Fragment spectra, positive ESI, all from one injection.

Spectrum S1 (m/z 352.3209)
95.086 (999, C7H11+), 81.070 (995, C6H9+), 335.294 (730, C22H39O2+ (loss of NH3)), 109.101 (607, C8H13+), 67.055 (541, C5H7+), 123.117 (389, C9H15+), 57.070 (240, C4H9+), 83.086 (220, C6H11+), 71.086 (190, C5H11+), 69.070 (190, C5H9+), 137.133 (186, C10H17+), 97.101 (163, C7H13+), 352.322 (151, C22H42NO2+ (precursor)), 141.127 (135, C9H17O+), 121.101 (130), 317.284 (112, C22H37O+ (loss of H2O + NH3)), 161.133 (108, C12H17+), 135.117 (97, C10H15+), 89.060 (91), 93.070 (89, C7H9+), 55.055 (82, C4H7+), 107.086 (81, C8H11+)
Call: A weak lead: FA 22:3, C22H38O2, [M+NH4]+. Observed at 5.1 min.

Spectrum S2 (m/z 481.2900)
481.293 (999, C28H42NaO5+ (precursor)), 355.225 (284, C21H32NaO3+), 137.060 (138, C8H9O2+), 59.061 (97), 149.096 (88, C10H13O+), 229.123 (60, C15H17O2+), 424.300 (59), 81.070 (59, C6H9+), 110.073 (52), 95.086 (47, C7H11+), 151.075 (46, C9H11O2+), 105.070 (39, C8H9+), 93.070 (38, C7H9+), 107.086 (36, C8H11+), 145.101 (36), 67.055 (35, C5H7+), 131.086 (33), 69.070 (33, C5H9+), 197.116 (31, C11H17O3+), 147.117 (30, C11H15+), 121.065 (29, C8H9O+), 230.131 (29, C15H18O2+•)
Call: Ion formula probably C28H42NaO5+. This ion alone may not settle the call. Observed at 5.3 min.

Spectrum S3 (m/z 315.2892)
97.101 (999, C7H13+), 69.070 (866, C5H9+), 83.086 (799, C6H11+), 75.044 (709, C3H7O2+), 57.034 (559, C3H5O+), 111.117 (429, C8H15+), 57.070 (409, C4H9+), 71.086 (307, C5H11+), 55.055 (296, C4H7+), 93.055 (184, C3H9O3+), 85.101 (157, C6H13+), 125.132 (123, C9H17+), 81.070 (64, C6H9+), 98.105 (44), 95.086 (40, C7H11+), 67.055 (37), 70.074 (28), 131.086 (28), 117.070 (26), 109.101 (24), 84.089 (21), 107.086 (21)
Call: Likely the lipid MG O-16:1 (C19H38O3, [M+H]+). Observed at 5.3 min.

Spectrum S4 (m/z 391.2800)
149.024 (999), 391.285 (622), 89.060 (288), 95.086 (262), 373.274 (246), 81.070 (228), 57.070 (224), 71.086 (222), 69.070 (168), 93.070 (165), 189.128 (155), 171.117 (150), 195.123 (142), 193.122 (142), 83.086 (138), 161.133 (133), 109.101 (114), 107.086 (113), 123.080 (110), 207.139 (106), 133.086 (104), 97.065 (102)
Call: Fragments with one fitting formula: 171.117 C13H15+, 161.133 C12H17+, 109.101 C8H13+, 107.086 C8H11+, 95.086 C7H11+, 93.070 C7H9+, 89.060 C4H9O2+, 83.086 C6H11+, 81.070 C6H9+, 71.086 C5H11+, 69.070 C5H9+, 57.070 C4H9+. No formula scored well. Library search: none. Observed at 5.4 min.

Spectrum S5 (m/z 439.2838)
89.060 (999), 69.070 (581, C5H9+), 421.268 (569), 133.086 (537), 239.149 (386), 71.086 (351, C5H11+), 57.070 (311, C4H9+), 143.086 (300, C11H11+), 81.070 (298, C6H9+), 95.086 (286, C7H11+), 83.086 (265, C6H11+), 105.070 (236, C8H9+), 93.070 (235, C7H9+), 439.284 (222, C28H39O4+ (precursor)), 109.101 (218, C8H13+), 67.055 (207, C5H7+), 119.086 (205, C9H11+), 91.054 (200, C7H7+), 121.101 (189), 253.123 (189, C17H17O2+), 107.085 (186, C8H11+), 157.101 (182, C12H13+)
Call: Ion formula probably C28H39O4+. Observed at 5.2 min.

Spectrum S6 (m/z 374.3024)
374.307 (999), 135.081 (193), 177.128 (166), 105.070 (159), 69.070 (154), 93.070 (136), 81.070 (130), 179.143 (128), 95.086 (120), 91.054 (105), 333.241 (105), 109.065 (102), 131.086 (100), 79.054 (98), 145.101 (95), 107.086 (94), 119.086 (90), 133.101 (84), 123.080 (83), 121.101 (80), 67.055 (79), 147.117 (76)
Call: Fragments with one fitting formula: 147.117 C11H15+, 119.086 C9H11+, 107.086 C8H11+, 105.070 C8H9+, 95.086 C7H11+, 93.070 C7H9+, 91.054 C7H7+, 81.070 C6H9+, 79.054 C6H7+, 69.070 C5H9+, 67.055 C5H7+. No formula scored well. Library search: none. Observed at 5.3 min.

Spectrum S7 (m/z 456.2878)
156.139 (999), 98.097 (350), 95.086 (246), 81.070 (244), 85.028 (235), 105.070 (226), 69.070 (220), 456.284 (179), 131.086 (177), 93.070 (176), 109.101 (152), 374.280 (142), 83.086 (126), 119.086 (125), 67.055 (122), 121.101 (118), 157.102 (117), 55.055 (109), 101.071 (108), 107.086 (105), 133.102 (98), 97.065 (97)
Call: Fragments with one fitting formula: 157.102 C12H13+, 119.086 C9H11+, 109.101 C8H13+, 107.086 C8H11+, 105.070 C8H9+, 101.071 C4H9N2O+, 98.097 C6H12N+, 95.086 C7H11+, 93.070 C7H9+, 85.028 C4H5O2+, 83.086 C6H11+, 81.070 C6H9+, 69.070 C5H9+, 67.055 C5H7+, 55.055 C4H7+. No formula scored well. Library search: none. Observed at 5.3 min.

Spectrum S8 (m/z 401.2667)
401.266 (999, C25H37O4+ (precursor)), 383.257 (340, C25H35O3+ (loss of H2O)), 73.065 (233, C4H9O+), 109.101 (171, C8H13+), 95.086 (156, C7H11+), 105.070 (129, C8H9+), 69.070 (119, C5H9+), 137.096 (117, C9H13O+), 119.086 (96, C9H11+), 109.065 (94, C7H9O+), 85.029 (92, C4H5O2+), 81.070 (92, C6H9+), 97.065 (58, C6H9O+), 91.054 (48, C7H7+), 83.086 (47, C6H11+), 93.070 (46, C7H9+), 169.123 (38, C10H17O2+), 161.133 (38, C12H17+), 123.117 (36, C9H15+), 319.226 (35, C20H31O3+ (loss of C5H6O)), 67.055 (34, C5H7+), 329.175 (34, C20H25O4+ (loss of C5H12))
Call: Ion formula probably C25H37O4+. This scan alone may not settle the call. Observed at 5.4 min.

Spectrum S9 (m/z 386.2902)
305.211 (999, C19H29O3+ (loss of C2H11NO2)), 137.060 (460, C8H9O2+), 323.222 (123, C19H31O4+ (loss of C2H9NO)), 306.214 (95), 259.205 (87, C18H27O+), 277.216 (82, C18H29O2+), 111.044 (70, C6H7O2+), 231.210 (43), 337.237 (39), 95.085 (36), 81.070 (29), 161.133 (29), 241.195 (26), 109.101 (26), 149.133 (26), 161.096 (25), 125.060 (25), 175.112 (23), 147.117 (23), 149.096 (22), 121.101 (21), 269.191 (20)
Call: Ion formula probably C21H40NO5+. Observed at 5.1 min.
Candidates for C21H36O5 [M+NH4]+, with the chance of each: CCOC1(CCCCCCCCCCCCC(=O)O)OC(=O)C(C)=C1C, p=15% | COC(=O)CCCCCCCCCCCCC1(OC)OC(=O)C(C)=C1C (in silico), p=9% | CCOC(=O)CCCCCCCCCCCCC1(O)OC(=O)C(C)=C1C, p=5% | something else, p=71%

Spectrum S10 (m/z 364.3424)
75.044 (999, C3H7O2+), 57.034 (470, C3H5O+), 97.101 (394, C7H13+), 347.259 (316), 83.086 (286, C6H11+), 69.070 (267, C5H9+), 57.070 (229, C4H9+), 111.117 (226, C8H15+), 71.086 (172, C5H11+), 329.247 (102), 315.290 (102, C19H39O3+ (loss of CH7NO)), 81.070 (99, C6H9+), 95.086 (99, C7H11+), 55.055 (97, C4H7+), 85.101 (93, C6H13+), 73.029 (92, C3H5O2+), 93.055 (90, C3H9O3+), 179.143 (85, C12H19O+), 177.128 (83), 263.201 (79), 97.065 (74, C6H9O+), 93.070 (73, C7H9+)
Call: C20H46NO4+; most likely C20H42O4 as [M+NH4]+. No structure assigned. Observed at 5.3 min.
Candidates for C20H42O4 [M+NH4]+, with the chance of each: 1-O-(2R-methoxy-hexadecyl)-glycerol, CCCCCCCCCCCCCCC(COCC(O)CO)OC, p=52% | 3-(1-methoxyhexadecoxy)propane-1,2-diol, CCCCCCCCCCCCCCCC(OC)OCC(O)CO, p=6% | something else, p=42%

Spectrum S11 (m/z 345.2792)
345.279 (999, C23H37O2+ (precursor)), 105.070 (931, C8H9+), 91.054 (837, C7H7+), 131.086 (727), 119.086 (671, C9H11+), 81.070 (490, C6H9+), 133.101 (480), 145.101 (453), 67.055 (401, C5H7+), 95.086 (383, C7H11+), 117.070 (346, C9H9+), 69.070 (311, C5H9+), 313.252 (300, C22H33O+ (loss of CH4O)), 183.117 (280, C14H15+), 93.070 (277, C7H9+), 215.180 (246, C16H23+), 175.148 (235, C13H19+), 83.086 (221, C6H11+), 159.117 (214, C12H15+), 147.117 (213, C11H15+), 169.101 (212, C13H13+), 107.086 (199, C8H11+)
Call: A weak lead: FA 22:4;O methyl ester, C23H38O3, [M+H-H2O]+. Observed at 5.4 min.

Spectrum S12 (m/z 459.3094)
315.232 (999, C21H31O2+), 95.086 (393, C7H11+), 109.101 (303, C8H13+), 81.070 (235, C6H9+), 123.117 (217, C9H15+), 163.148 (197, C12H19+), 149.133 (188, C11H17+), 107.086 (153, C8H11+), 69.070 (140, C5H9+), 135.117 (134, C10H15+), 121.101 (117), 127.075 (109, C7H11O2+), 97.101 (106, C7H13+), 459.308 (102, C28H43O5+ (precursor)), 93.070 (102, C7H9+), 231.138 (100, C15H19O2+), 316.235 (96), 83.086 (95, C6H11+), 191.107 (90, C12H15O2+), 145.101 (74), 133.101 (68), 333.242 (66, C21H33O3+)
Call: Tentatively Chaxine B, CC(C)C(C)C=CC(C)C1CCC2C(=CC(=O)OC3(C)CCC(O)CC3=O)C(=O)CCC21C or a related isomer (C28H42O5, [M+H]+). Observed at 5.1 min.
Candidates for C28H42O5 [M+H]+, with the chance of each: Chaxine B, CC(C)C(C)C=CC(C)C1CCC2C(=CC(=O)OC3(C)CCC(O)CC3=O)C(=O)CCC21C, p=41% | CC(C)C(C)C=CC(C)C1CCC2C(=CC(=O)OC3CCC(C)(O)C(=O)C3)C(=O)CCC21C, p=16% | something else, p=43%

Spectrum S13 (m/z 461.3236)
461.324 (999, C26H46NaO5+ (precursor)), 69.070 (169, C5H9+), 316.235 (166), 81.070 (125, C6H9+), 105.070 (117, C8H9+), 95.085 (117, C7H11+), 83.086 (99, C6H11+), 93.070 (98, C7H9+), 107.085 (93, C8H11+), 149.133 (91, C11H17+), 396.258 (90), 109.101 (84, C8H13+), 119.085 (79, C9H11+), 67.055 (62, C5H7+), 147.117 (58, C11H15+), 131.086 (56), 55.055 (54, C4H7+), 57.070 (52, C4H9+), 150.136 (50), 121.101 (48), 91.054 (47, C7H7+), 145.101 (47)
Call: Ion formula probably C26H46NaO5+. This ion alone may not settle the call. Observed at 5.3 min.

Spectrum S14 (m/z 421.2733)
95.086 (999, C7H11+), 81.070 (906, C6H9+), 109.101 (747, C8H13+), 93.070 (733, C7H9+), 69.070 (676, C5H9+), 107.085 (630, C8H11+), 119.086 (591, C9H11+), 91.054 (587, C7H7+), 121.101 (572), 67.055 (559, C5H7+), 57.070 (555, C4H9+), 105.070 (555, C8H9+), 79.054 (501, C6H7+), 83.086 (490, C6H11+), 133.101 (446), 131.086 (445), 159.117 (426, C12H15+), 117.070 (386, C9H9+), 97.101 (370, C7H13+), 87.081 (369, C5H11O+), 353.306 (355), 143.086 (337, C11H11+)
Call: Ion formula probably C28H37O3+. Observed at 5.3 min.

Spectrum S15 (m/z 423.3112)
137.060 (999, C8H9O2+), 390.313 (270), 81.070 (264, C6H9+), 389.306 (239), 95.086 (222, C7H11+), 69.070 (221, C5H9+), 177.128 (213, C12H17O+), 179.107 (194, C11H15O2+), 59.061 (168), 107.086 (158, C8H11+), 93.070 (140, C7H9+), 109.101 (138, C8H13+), 109.065 (128, C7H9O+), 83.086 (119, C6H11+), 123.117 (114, C9H15+), 361.275 (101, C23H37O3+ (loss of C2H6O2)), 133.102 (98), 121.101 (96), 135.117 (96, C10H15+), 119.086 (95, C9H11+), 55.055 (95, C4H7+), 67.055 (92, C5H7+)
Call: Ion formula probably C25H43O5+. Observed at 5.2 min.

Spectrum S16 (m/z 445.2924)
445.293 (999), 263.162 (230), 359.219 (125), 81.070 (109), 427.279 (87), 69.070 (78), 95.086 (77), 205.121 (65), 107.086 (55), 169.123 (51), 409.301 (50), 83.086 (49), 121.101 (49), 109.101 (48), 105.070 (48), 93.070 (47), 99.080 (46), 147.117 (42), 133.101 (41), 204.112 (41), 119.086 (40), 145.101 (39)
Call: Fragments with one fitting formula: 147.117 C11H15+, 119.086 C9H11+, 109.101 C8H13+, 107.086 C8H11+, 105.070 C8H9+, 95.086 C7H11+, 93.070 C7H9+, 83.086 C6H11+, 81.070 C6H9+, 69.070 C5H9+. Candidate ion formulas, none certain: C22H41N2O7+ (score 0.33, explains 91%). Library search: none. Observed at 5.3 min.

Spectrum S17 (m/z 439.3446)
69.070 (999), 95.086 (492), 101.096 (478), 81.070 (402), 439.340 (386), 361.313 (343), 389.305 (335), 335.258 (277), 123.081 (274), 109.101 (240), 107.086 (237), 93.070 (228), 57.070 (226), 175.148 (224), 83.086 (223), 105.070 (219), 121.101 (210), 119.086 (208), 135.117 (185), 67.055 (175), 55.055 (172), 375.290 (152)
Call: Fragments with one fitting formula: 135.117 C10H15+, 123.081 C8H11O+, 119.086 C9H11+, 109.101 C8H13+, 107.086 C8H11+, 105.070 C8H9+, 95.086 C7H11+, 93.070 C7H9+, 83.086 C6H11+, 81.070 C6H9+, 69.070 C5H9+, 67.055 C5H7+, 57.070 C4H9+, 55.055 C4H7+. No formula scored well. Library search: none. Observed at 5.4 min.

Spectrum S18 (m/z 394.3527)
327.289 (999, C20H39O3+ (loss of CH9NO2)), 361.274 (522), 95.086 (510, C7H11+), 81.070 (487, C6H9+), 57.070 (478, C4H9+), 137.060 (454), 362.280 (453), 71.086 (432, C5H11+), 89.060 (409), 69.070 (358, C5H9+), 109.101 (345, C8H13+), 195.123 (321, C8H19O5+), 375.303 (319), 83.086 (285, C6H11+), 85.101 (275, C6H13+), 376.305 (272), 157.102 (225), 97.101 (224, C7H13+), 285.278 (221, C18H37O2+), 177.127 (211, C12H17O+), 123.117 (203, C9H15+), 133.086 (198)
Call: Tentatively 2-[2-[2-(2-tridecoxyethoxy)ethoxy]ethoxy]ethanol, CCCCCCCCCCCCCOCCOCCOCCOCCO or a related isomer (C21H44O5, [M+NH4]+). This scan alone may not settle the call. Observed at 5.2 min.
Candidates for C21H44O5 [M+NH4]+, with the chance of each: 2-[2-[2-(2-tridecoxyethoxy)ethoxy]ethoxy]ethanol, CCCCCCCCCCCCCOCCOCCOCCOCCO, p=57% | something else, p=43%

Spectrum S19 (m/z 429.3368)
181.123 (999, C11H17O2+), 69.070 (994, C5H9+), 95.086 (935, C7H11+), 245.175 (930), 99.081 (838, C6H11O+), 81.070 (693, C6H9+), 107.086 (647, C8H11+), 109.101 (619, C8H13+), 83.086 (616, C6H11+), 71.086 (540, C5H11+), 93.070 (530, C7H9+), 411.329 (500), 149.133 (480, C11H17+), 97.101 (466, C7H13+), 135.117 (463, C10H15+), 393.317 (457, C28H41O+ (loss of 2 H2O)), 123.117 (434, C9H15+), 133.101 (423), 121.101 (420), 55.055 (414, C4H7+), 191.107 (401, C12H15O2+), 147.117 (398, C11H15+)
Call: C28H45O3+; most likely C28H44O3 as [M+H]+. No structure assigned. This scan alone may not settle the call. Observed at 5.3 min.
Candidates for C28H44O3 [M+H]+, with the chance of each: Ergosterol peroxide, CC(C)C(C)C=CC(C)C1CCC2C1(C)CCC1C23C=CC2(CC(O)CCC12C)OO3, p=45% | CC(C)C(C)C=CC(C)C1CCC2C3C4=CC5(CC(O)CCC5(C)C3CCC12C)OO4, p=11% | 3beta,5alpha-dihydroxyergosta-7,22-dien-6-one, CC(C)C(C)C=CC(C)C1CCC2C3=CC(=O)C4(O)CC(O)CCC4(C)C3CCC21C, p=8% | Sarocladione, CC1=CCCC2(C)C(CCC2C(C)C=CC(C)C(C)C)C(=O)C2CC(=O)CC(CC1)O2, p=5% | CC(C)C(C)C=CC(C)C1CCC2(C)C1CCC1C3(C)CCC(O)CC34C=CC12OO4, p=3% | something else, p=28%

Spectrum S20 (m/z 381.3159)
137.060 (999), 69.070 (703, C5H9+), 95.086 (702, C7H11+), 81.070 (701, C6H9+), 348.265 (619), 381.314 (610, C27H41O+ (precursor)), 109.065 (507, C7H9O+), 97.065 (460, C6H9O+), 93.070 (456, C7H9+), 107.086 (403, C8H11+), 109.101 (396, C8H13+), 97.101 (388, C7H13+), 363.302 (363), 177.128 (353, C12H17O+), 269.190 (343, C19H25O+), 179.107 (335), 121.101 (327), 67.055 (324, C5H7+), 133.101 (314), 123.080 (283, C8H11O+), 135.117 (271, C10H15+), 149.133 (265, C11H17+)
Call: Ion formula probably C27H41O+. Observed at 5.3 min.
Candidates for C27H44O3 [M+H-2H2O]+, with the chance of each: Paricalcitol, CC(C=CC(C)C(C)(C)O)C1CCC2C(=CC=C3CC(O)CC(O)C3)CCCC21C, p=10% | C=C1CCC(O)C(O)C1=CC=C1CCCC2(C)C1CCC2C(C)CCCC(C)(C)O, p=5% | CC(C=CCCC(C)(C)O)C1CCC2C(=CC=C3CC(O)CC(O)C3)CCCC21C, p=4% | Secalciferol, C=C1CCC(O)CC1=CC=C1CCCC2(C)C1CCC2C(C)CCC(O)C(C)(C)O, p=3% | something else, p=78%

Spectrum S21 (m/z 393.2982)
361.274 (999, C23H37O3+ (loss of CH4O)), 375.304 (884), 327.289 (648, C20H39O3+ (loss of C4H2O)), 81.070 (454, C6H9+), 95.086 (438, C7H11+), 69.070 (431, C5H9+), 157.101 (373, C12H13+), 109.101 (331, C8H13+), 177.128 (328, C12H17O+), 223.148 (284), 57.070 (270, C4H9+), 393.304 (269, C24H41O4+ (precursor)), 107.086 (261, C8H11+), 83.086 (255, C6H11+), 209.133 (250, C16H17+), 123.117 (223, C9H15+), 147.117 (210, C11H15+), 71.086 (206, C5H11+), 221.133 (203), 135.080 (197, C9H11O+), 195.117 (192, C15H15+), 249.164 (188)
Call: Composition C24H41O4+; not identified further. This scan alone may not settle the call. Observed at 5.2 min.

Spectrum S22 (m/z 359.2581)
131.086 (999), 57.034 (926, C3H5O+), 117.070 (868, C9H9+), 91.054 (805, C7H7+), 143.086 (683, C11H11+), 145.101 (639), 129.070 (612, C10H9+), 81.070 (569, C6H9+), 95.086 (529, C7H11+), 85.065 (514, C5H9O+), 119.086 (510, C9H11+), 157.101 (504, C12H13+), 171.117 (502, C13H15+), 105.070 (496, C8H9+), 93.070 (488, C7H9+), 67.055 (440, C5H7+), 169.101 (428, C13H13+), 159.117 (411, C12H15+), 133.101 (399), 141.070 (381, C11H9+), 79.054 (376, C6H7+), 155.086 (337, C12H11+)
Call: A weak lead: FA 22:6;O methyl ester, C23H34O3, [M+H]+. Observed at 5.2 min.

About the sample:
Source given for the study: environmental samples
MS platform: Q Exactive
Preparation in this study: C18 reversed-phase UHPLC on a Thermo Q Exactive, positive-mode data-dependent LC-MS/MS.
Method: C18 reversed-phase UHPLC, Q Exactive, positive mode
Dataset: EMP 500 Metabolomics
Repository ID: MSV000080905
